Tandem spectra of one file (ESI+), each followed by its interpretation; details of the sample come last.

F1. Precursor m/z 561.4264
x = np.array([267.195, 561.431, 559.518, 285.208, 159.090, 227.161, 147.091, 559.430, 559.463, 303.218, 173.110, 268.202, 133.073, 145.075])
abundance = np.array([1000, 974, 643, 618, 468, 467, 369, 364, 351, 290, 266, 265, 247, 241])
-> No annotation. Retention 10.3 min.

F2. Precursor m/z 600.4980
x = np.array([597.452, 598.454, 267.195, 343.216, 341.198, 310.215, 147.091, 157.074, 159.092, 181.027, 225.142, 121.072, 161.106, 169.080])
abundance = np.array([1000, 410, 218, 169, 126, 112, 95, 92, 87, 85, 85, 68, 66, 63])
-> No annotation. Retention 10.4 min.

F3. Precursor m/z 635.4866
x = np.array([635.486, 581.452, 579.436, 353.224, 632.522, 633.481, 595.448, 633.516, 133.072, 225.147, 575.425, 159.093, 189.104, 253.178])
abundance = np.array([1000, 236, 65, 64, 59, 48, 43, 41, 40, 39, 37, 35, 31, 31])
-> No confident match or formula. Retention 10.3 min.

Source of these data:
Organism or sample type: Sarcophyton glaucum
Acquired on: maXis
Preparation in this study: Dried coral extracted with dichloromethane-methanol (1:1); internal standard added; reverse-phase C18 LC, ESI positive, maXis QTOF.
Material: soft coral tissue, dried
Genotype: clade D
Method: C18 reverse phase, ESI positive, maXis
Extract: dichloromethane-methanol (1:1)
Latitude and longitude as deposited: 7.21 N, 134.38 E
Data set: Sarcophyton coral samples from Palau
